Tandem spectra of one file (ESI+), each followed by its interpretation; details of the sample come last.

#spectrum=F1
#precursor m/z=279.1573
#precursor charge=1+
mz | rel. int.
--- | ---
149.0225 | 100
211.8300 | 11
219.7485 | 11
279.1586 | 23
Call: C16H23O4+; most likely C16H22O4 as [M+H]+. No structure assigned. Likely class: Benzene and substituted derivatives. Estimated probability 0.82. RT 0.2 min.
Peaks: 279.1586 = C16H23O4+ (precursor) | 149.0225 = C8H5O3+
Structure candidates for C16H22O4 [M+H]+, most likely first: Diisobutyl phthalate, CC(C)COC(=O)c1ccccc1C(=O)OCC(C)C 0.30 | Dibutyl phthalate, CCCCOC(=O)c1ccccc1C(=O)OCCCC 0.08 | Octyl hydrogen phthalate, CCCCCCCCOC(=O)c1ccccc1C(=O)O 0.07 | other 0.55

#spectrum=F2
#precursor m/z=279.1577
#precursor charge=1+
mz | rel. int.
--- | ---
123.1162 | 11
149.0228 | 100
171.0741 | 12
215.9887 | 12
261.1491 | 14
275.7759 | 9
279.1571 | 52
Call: [M+H]+ of C16H22O4; a weak lead is Dibutyl phthalate, CCCCOC(=O)c1ccccc1C(=O)OCCCC or something close to it. Likely class: Benzene and substituted derivatives. Estimated probability 0.52. RT 1.3 min.
Peaks: 279.1571 = C16H23O4+ (precursor) | 149.0228 = C8H5O3+ | 123.1162 = C9H15+
Structure candidates for C16H22O4 [M+H]+, most likely first: Dibutyl phthalate, CCCCOC(=O)c1ccccc1C(=O)OCCCC 0.52 | Diisobutyl phthalate, CC(C)COC(=O)c1ccccc1C(=O)OCC(C)C 0.05 | Octyl hydrogen phthalate, CCCCCCCCOC(=O)c1ccccc1C(=O)O 0.04 | other 0.39

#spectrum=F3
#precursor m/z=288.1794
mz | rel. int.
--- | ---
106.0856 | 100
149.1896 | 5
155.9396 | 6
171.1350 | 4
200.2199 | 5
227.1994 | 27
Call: Tentative composition C14H26NO5+. Estimated probability 0.51. RT 2.4 min.
Peaks: 106.0856 = C4H12NO2+

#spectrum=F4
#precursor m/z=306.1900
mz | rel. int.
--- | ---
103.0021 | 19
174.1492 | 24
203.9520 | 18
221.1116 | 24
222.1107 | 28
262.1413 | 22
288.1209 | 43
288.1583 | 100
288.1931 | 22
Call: Neutral losses: C5H8O4 to 174.1492. Small ions: 103.0021 C3H3O4+. RT 2.7 min.

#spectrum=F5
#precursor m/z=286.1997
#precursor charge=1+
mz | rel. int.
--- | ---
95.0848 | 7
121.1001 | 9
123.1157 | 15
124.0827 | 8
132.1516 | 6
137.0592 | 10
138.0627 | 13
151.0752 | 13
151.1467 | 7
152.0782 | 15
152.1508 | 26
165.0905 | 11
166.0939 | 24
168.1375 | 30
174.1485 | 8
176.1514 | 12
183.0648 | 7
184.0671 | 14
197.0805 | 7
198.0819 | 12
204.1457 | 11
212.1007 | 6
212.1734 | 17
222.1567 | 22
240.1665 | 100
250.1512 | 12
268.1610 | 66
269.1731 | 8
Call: Tentative composition C15H28NO4+. This scan alone may not settle the call. Much of the strong signal is not assigned to this ion. RT 2.8 min.

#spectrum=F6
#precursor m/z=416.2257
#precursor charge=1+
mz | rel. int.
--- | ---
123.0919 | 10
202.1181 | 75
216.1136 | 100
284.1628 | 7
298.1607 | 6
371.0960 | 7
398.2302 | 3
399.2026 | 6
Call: Composition C20H34NO8+; not identified further. This scan alone may not settle the call. Estimated probability 0.93. RT 2.8 min.
Peaks: 284.1628 = C18H22NO2+ | 216.1136 = C14H16O2+•

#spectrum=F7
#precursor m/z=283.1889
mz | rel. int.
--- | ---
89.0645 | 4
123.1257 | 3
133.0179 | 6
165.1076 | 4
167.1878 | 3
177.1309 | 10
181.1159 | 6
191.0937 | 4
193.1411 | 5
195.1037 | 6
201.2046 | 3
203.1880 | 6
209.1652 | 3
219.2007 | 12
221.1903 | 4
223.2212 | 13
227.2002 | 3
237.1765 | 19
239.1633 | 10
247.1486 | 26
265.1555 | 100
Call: Composition C16H27O4+; not identified further. This scan alone may not settle the call. Much of the strong signal is not assigned to this ion. RT 2.9 min.

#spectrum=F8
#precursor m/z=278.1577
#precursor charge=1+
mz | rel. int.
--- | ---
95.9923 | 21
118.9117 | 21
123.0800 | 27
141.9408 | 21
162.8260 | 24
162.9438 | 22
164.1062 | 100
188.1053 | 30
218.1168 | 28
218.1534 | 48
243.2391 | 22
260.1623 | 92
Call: Small ions: 164.1062 C10H14NO+, 123.0800 C8H11O+. RT 3.1 min.

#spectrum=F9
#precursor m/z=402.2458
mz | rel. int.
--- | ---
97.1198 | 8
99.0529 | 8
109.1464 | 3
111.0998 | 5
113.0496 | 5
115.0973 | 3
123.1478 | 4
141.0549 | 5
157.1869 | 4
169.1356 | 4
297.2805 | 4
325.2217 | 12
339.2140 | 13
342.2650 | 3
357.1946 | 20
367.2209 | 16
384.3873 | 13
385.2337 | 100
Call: Tentative composition C20H36NO7+. This scan alone may not settle the call. Much of the strong signal is not assigned to this ion. RT 3.2 min.

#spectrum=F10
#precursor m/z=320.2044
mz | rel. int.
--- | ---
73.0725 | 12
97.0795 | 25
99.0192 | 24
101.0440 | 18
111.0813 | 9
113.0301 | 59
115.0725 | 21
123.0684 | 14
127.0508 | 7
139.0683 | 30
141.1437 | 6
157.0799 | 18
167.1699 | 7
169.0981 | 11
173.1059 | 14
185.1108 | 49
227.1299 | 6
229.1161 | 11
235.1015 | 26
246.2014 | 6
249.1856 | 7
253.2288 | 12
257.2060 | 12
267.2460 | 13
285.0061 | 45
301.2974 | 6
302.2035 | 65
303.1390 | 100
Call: Composition C15H30NO6+; not identified further. This scan alone may not settle the call. Much of the strong signal is not assigned to this ion. RT 3.2 min.

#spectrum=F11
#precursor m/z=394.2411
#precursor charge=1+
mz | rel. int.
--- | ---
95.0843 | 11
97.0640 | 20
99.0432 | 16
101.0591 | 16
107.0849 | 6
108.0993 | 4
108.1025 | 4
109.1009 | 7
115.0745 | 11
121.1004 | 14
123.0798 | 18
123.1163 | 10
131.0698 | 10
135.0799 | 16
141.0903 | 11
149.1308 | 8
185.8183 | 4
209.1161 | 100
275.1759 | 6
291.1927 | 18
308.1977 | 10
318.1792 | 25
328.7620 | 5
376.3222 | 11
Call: Tentative formulas, best first: C18H36NO8+ (score 0.37, explains 72%). Small ions: 141.0903 C8H13O2+, 135.0799 C9H11O+, 131.0698 C6H11O3+, 123.1163 C9H15+, 123.0798 C8H11O+, 121.1004 C9H13+, 109.1009 C8H13+, 107.0849 C8H11+, 101.0591 C5H9O2+. RT 3.3 min.

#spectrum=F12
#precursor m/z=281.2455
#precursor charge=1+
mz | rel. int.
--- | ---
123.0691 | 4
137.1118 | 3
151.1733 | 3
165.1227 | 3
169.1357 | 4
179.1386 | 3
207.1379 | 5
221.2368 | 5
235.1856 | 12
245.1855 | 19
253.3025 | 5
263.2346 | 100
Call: C18H33O2+; most likely C18H32O2 as [M+H]+. No structure assigned. Estimated probability 0.87. RT 3.3 min.
Peaks: 263.2346 = C18H31O+ (loss of H2O)

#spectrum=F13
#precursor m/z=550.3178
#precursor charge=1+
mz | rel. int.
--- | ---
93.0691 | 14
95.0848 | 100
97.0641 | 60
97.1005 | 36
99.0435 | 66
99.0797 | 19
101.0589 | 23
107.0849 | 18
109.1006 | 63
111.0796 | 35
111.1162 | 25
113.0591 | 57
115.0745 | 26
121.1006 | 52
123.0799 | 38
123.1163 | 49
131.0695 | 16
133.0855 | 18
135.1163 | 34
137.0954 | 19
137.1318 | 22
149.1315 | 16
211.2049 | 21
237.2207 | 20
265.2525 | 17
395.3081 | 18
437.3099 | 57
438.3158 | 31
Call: Tentative composition C26H48NO11+. Estimated probability 0.57. RT 3.3 min.
Peaks: 437.3099 = C22H45O8+ | 237.2207 = C16H29O+ | 211.2049 = C14H27O+ | 149.1315 = C11H17+ | 137.1318 = C10H17+ | 137.0954 = C9H13O+ | 135.1163 = C10H15+ | 133.0855 = C6H13O3+ | 131.0695 = C6H11O3+ | 123.1163 = C9H15+ | 123.0799 = C8H11O+ | 121.1006 = C9H13+ | 115.0745 = C6H11O2+ | 113.0591 = C6H9O2+ | 111.1162 = C8H15+ | 111.0796 = C7H11O+ | 109.1006 = C8H13+ | 107.0849 = C8H11+ | 101.0589 = C5H9O2+ | 99.0797 = C6H11O+ | 99.0435 = C5H7O2+ | 97.1005 = C7H13+ | 97.0641 = C6H9O+ | 95.0848 = C7H11+ | 93.0691 = C7H9+

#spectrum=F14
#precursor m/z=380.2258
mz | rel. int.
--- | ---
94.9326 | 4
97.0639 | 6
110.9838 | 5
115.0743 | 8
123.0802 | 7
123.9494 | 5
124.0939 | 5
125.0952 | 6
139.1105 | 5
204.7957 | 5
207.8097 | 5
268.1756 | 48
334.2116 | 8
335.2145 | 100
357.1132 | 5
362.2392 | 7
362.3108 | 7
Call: Tentative composition C17H34NO8+. This ion alone may not settle the call. RT 3.4 min.

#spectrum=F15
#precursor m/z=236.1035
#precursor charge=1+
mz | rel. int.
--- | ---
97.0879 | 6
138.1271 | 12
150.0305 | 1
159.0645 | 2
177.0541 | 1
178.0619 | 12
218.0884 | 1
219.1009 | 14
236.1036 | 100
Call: Neutral losses: H3PO4 to 138.1271. Small ions: 138.1271 C9H16N+. RT 3.4 min.

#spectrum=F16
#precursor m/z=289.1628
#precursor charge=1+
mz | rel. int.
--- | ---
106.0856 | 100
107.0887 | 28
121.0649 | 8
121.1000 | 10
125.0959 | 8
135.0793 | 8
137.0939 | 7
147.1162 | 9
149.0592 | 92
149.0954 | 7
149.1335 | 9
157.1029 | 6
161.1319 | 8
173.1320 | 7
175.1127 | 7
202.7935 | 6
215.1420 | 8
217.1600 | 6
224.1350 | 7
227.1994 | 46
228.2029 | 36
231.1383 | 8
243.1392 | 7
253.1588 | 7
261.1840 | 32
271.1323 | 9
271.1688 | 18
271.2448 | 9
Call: Small ions: 173.1320 C13H17+, 161.1319 C12H17+, 149.0954 C10H13O+, 147.1162 C11H15+, 125.0959 C8H13O+, 121.1000 C9H13+, 121.0649 C8H9O+, 106.0856 C4H12NO2+. RT 3.4 min.

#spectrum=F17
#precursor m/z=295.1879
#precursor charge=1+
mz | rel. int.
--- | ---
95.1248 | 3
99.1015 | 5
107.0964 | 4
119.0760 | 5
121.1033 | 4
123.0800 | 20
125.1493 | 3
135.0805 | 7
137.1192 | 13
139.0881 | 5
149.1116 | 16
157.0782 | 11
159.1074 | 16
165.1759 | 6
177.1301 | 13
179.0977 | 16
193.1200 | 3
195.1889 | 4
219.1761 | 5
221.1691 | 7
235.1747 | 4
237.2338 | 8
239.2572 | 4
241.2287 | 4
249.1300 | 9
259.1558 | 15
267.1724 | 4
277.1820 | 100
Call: Composition C17H27O4+; not identified further. This scan alone may not settle the call. RT 3.4 min.

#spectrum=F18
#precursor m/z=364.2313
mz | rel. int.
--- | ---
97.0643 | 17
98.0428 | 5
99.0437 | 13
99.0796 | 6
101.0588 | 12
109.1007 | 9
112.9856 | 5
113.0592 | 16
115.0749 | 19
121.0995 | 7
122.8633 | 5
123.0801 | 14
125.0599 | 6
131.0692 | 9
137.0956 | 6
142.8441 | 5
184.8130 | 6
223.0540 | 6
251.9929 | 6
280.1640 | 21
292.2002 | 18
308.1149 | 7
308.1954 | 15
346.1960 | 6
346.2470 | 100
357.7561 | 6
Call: Small ions: 137.0956 C9H13O+, 123.0801 C8H11O+, 115.0749 C6H11O2+, 113.0592 C6H9O2+, 109.1007 C8H13+, 99.0437 C5H7O2+, 97.0643 C6H9O+. RT 3.5 min.

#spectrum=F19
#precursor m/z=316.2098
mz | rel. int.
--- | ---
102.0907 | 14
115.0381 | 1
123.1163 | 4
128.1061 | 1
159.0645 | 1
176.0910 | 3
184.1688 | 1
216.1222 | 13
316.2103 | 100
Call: [M+H]+ of C16H29NO5; a weak lead is COC(=O)CCC(=O)OCCN1C(C)(C)CC(O)CC1(C)C or something close to it. Likely class: Fatty Acyls. Estimated probability 0.52. RT 3.7 min.
Peaks: 316.2103 = C16H30NO5+ (precursor) | 216.1222 = C10H18NO4+ | 184.1688 = C11H22NO+ | 176.0910 = C7H14NO4+ | 159.0645 = C7H11O4+ | 128.1061 = C7H14NO+ | 123.1163 = C9H15+ | 102.0907 = C5H12NO+
Structure candidates for C16H29NO5 [M+H]+, most likely first: COC(=O)CCC(=O)OCCN1C(C)(C)CC(O)CC1(C)C 0.37 | C=C(CC(=O)OC)OOCCN1C(C)(C)CC(O)CC1(C)C 0.07 | COC(=O)CCC(=O)OCCN1C(C)(C)CCC(O)C1(C)C 0.05 | other 0.51

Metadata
Sample origin: Homo sapiens
Instrument: LTQ Orbitrap Velos
Method: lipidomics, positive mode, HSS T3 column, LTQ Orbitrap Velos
Treatment: icMERS-CoV infection
Time: 48 h
Extract: MPLEx chloroform phase (lipids)
Material: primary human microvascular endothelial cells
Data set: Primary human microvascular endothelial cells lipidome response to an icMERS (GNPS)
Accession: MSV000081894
